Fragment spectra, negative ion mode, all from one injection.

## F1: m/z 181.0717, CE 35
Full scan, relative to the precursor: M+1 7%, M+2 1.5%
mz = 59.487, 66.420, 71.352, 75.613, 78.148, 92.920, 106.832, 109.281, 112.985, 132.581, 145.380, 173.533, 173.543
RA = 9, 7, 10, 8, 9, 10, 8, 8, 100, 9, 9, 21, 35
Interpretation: Ion formula probably C6H13O6-. This scan alone may not settle the call. Much of the strong signal is not assigned to this ion. Retention 619 s.

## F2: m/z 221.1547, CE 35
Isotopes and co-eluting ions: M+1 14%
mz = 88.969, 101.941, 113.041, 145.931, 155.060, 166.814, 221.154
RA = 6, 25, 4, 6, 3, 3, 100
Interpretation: Ion formula probably C14H21O2-. Retention 614 s.

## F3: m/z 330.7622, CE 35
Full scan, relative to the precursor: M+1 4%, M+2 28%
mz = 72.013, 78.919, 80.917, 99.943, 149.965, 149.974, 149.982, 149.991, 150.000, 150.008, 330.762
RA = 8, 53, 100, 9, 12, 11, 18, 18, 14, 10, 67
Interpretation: Reads as inorganic or metal-containing ion. Retention 603 s.

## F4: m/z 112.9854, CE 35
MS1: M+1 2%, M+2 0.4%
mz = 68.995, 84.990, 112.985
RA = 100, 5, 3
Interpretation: [M-H]- of C2HF3O2; best candidate, uncertain: Trifluoroacetic acid, O=C(O)C(F)(F)F. Retention 613 s.
Fragment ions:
- 68.995 CF3- loss of CO2
- 84.990 CF3O- loss of CO
- 112.985 precursor
Chance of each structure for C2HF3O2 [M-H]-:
- Trifluoroacetic acid, O=C(O)C(F)(F)F, p=54%
- something else, p=46%

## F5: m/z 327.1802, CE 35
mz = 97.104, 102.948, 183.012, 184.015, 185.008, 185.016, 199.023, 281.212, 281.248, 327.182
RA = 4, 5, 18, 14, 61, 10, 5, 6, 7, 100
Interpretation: Ion formula probably C18H29O3S-. What was isolated is the M+2 isotope of that ion. The spectrum may be mixed. Retention 619 s.

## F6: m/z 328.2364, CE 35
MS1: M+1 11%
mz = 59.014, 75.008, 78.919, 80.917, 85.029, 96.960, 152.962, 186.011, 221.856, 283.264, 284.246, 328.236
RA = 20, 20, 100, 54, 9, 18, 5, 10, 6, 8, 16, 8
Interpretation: Composition C22H31O2-; not identified further. What was isolated is the M+1 isotope of that ion. Retention 603 s.

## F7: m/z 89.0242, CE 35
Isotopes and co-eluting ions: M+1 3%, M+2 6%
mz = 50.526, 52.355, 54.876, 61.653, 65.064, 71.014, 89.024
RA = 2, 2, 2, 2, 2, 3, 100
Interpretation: Composition C3H5O3-; not identified further. This scan alone may not settle the call. Retention 611 s.

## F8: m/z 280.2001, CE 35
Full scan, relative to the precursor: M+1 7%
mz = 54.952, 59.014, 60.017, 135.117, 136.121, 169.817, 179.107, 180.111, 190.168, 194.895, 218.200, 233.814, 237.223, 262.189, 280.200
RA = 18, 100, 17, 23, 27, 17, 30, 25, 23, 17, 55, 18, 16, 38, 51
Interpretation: Composition C17H27O3-; not identified further. What was isolated is the M+1 isotope of that ion. Retention 606 s.

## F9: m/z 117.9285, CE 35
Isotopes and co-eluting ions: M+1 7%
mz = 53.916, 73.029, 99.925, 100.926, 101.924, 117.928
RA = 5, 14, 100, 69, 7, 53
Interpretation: Reads as inorganic or metal-containing ion. Retention 612 s.

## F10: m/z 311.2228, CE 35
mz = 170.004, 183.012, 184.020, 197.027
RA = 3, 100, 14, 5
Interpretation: Composition C18H31O4-; not identified further. The spectrum may be mixed. Retention 605 s.

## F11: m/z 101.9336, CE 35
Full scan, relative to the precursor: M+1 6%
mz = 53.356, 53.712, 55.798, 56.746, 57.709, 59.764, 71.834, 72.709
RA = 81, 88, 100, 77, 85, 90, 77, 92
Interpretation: Reads as inorganic or metal-containing ion. This scan alone may not settle the call. Retention 612 s.

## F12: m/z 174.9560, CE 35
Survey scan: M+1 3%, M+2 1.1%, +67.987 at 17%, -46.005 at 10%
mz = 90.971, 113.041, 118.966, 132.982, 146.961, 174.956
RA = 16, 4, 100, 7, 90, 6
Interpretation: Likely calcium adduct ion: CaC3H3O6-. Retention 620 s.

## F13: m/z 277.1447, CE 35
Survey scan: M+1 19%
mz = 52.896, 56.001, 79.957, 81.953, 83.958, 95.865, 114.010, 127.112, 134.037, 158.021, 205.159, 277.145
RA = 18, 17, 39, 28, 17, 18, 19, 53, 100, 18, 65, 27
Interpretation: C16H21O4-; most likely C16H22O4 as [M-H]-. No structure assigned. Class: Benzene and substituted derivatives. This scan alone may not settle the call. Retention 612 s.
Fragment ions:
- 127.112 C8H15O- loss of C8H6O3
- 134.037 C8H6O2-•
- 205.159 C14H21O- loss of C2O3
- 277.145 precursor
Chance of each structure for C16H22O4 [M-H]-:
- MEHP, CCCCC(CC)COC(=O)c1ccccc1C(=O)O, p=30%
- Octyl hydrogen phthalate, CCCCCCCCOC(=O)c1ccccc1C(=O)O, p=10%
- something else, p=60%

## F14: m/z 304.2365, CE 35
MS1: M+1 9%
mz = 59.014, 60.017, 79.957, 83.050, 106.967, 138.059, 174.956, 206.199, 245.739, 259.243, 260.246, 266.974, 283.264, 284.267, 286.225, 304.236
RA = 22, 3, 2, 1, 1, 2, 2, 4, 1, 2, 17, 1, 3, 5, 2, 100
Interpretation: Composition C20H31O2-; not identified further. What was isolated is the M+1 isotope of that ion. Retention 604 s.

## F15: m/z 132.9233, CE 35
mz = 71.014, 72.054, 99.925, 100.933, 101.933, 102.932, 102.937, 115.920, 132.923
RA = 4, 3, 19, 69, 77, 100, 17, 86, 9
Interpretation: Reads as inorganic or metal-containing ion. Retention 603 s.

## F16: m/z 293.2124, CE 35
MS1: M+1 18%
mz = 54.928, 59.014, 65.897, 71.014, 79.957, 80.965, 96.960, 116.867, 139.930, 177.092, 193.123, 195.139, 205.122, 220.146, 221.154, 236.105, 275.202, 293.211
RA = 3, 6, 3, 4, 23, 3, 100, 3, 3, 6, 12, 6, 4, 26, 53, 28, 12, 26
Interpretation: C18H29O3-; most likely C18H30O3 as [M-H]-. No structure assigned. Retention 617 s.

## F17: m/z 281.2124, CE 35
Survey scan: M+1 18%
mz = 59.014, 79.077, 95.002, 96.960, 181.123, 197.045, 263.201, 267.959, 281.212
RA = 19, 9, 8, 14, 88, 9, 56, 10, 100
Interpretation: Likely the lipid FA 17:2;O (C17H30O3, [M-H]-). Retention 615 s.
Fragment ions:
- 59.014 C2H3O2-
- 181.123 C11H17O2- loss of C6H12O
- 263.201 C17H27O2- loss of H2O
- 281.212 precursor

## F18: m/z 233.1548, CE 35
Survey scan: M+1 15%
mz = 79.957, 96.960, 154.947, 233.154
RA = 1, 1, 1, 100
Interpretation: Composition C15H21O2-; not identified further. This scan alone may not settle the call. Retention 606 s.

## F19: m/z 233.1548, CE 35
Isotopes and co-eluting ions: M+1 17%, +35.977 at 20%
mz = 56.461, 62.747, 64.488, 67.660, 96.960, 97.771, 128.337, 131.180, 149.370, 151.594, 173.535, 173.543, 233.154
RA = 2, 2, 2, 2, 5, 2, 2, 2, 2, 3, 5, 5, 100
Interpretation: Composition C15H21O2-; not identified further. This scan alone may not settle the call. Retention 611 s.

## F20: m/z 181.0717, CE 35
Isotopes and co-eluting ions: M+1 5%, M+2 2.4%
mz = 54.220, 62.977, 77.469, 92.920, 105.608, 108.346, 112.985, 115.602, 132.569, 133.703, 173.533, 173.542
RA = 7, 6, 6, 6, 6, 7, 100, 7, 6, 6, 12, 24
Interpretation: Ion formula probably C6H13O6-. Much of the strong signal is not assigned to this ion. Retention 614 s.

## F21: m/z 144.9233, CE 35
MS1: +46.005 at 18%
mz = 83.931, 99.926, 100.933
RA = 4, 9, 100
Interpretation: Reads as inorganic or metal-containing ion. Retention 603 s.

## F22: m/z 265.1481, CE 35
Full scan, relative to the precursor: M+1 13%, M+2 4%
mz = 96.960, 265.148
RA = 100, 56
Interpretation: [M-H]- of C12H26O4S; probably Dodecyl sulfate, CCCCCCCCCCCCOS(=O)(=O)O or a near isomer. Class: Organic sulfuric acids and derivatives. Retention 618 s.
Fragment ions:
- 96.960 HO4S- loss of C12H24
- 265.148 precursor
Chance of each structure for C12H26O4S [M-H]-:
- Dodecyl sulfate, CCCCCCCCCCCCOS(=O)(=O)O, p=79%
- something else, p=21%

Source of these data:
Organism or sample type: Homo sapiens
MS platform: Thermo Fusion Tribrid Orbitrap
Treatment: before FMT-AID
Material: colon biopsy
Clinical group: ulcerative colitis
Run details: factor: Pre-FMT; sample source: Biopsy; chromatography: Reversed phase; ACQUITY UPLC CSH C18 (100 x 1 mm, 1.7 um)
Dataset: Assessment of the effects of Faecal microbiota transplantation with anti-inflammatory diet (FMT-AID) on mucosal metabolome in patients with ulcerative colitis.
